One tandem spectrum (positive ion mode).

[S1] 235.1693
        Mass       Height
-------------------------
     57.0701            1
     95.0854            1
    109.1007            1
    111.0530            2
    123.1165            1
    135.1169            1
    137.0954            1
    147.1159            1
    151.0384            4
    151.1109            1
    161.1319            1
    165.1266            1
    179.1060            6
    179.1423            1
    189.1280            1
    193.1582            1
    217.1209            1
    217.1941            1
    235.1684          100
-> Tentative composition C15H23O2+. Confidence 0.90. RT 615 s.
Peaks: 57.0701 = C4H9+ (loss of C11H14O2) | 95.0854 = C7H11+ (loss of C8H12O2) | 109.1007 = C8H13+ (loss of C7H10O2) | 123.1165 = C9H15+ (loss of C6H8O2) | 135.1169 = C10H15+ (loss of C5H8O2) | 137.0954 = C9H13O+ (loss of C6H10O) | 147.1159 = C11H15+ (loss of C4H8O2) | 151.1109 = C10H15O+ (loss of C5H8O) | 161.1319 = C12H17+ (loss of C3H6O2) | 165.1266 = C11H17O+ (loss of C4H6O) | 179.1060 = C11H15O2+ (loss of C4H8) | 179.1423 = C12H19O+ (loss of C3H4O) | 193.1582 = C13H21O+ (loss of C2H2O) | 235.1684 = C15H23O2+ (precursor)
Chance of each structure for C15H22O2 [M+H]+: C=CC(C)C1(C)C=C2OC(=O)C(C)(C)C2CC1: 0.17 | butyl 4-tert-butylbenzoate, CCCCOC(=O)c1ccc(C(C)(C)C)cc1: 0.03 | something else: 0.80

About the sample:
Source given for the study: environmental samples
Instrument: LTQ Orbitrap Elite
Setting: pier ocean water
Latitude and longitude as deposited: 32.87 N, 117.26 W
Extract: PPL solid-phase extraction
Method: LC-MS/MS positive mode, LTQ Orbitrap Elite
Material: seawater or river water
Title: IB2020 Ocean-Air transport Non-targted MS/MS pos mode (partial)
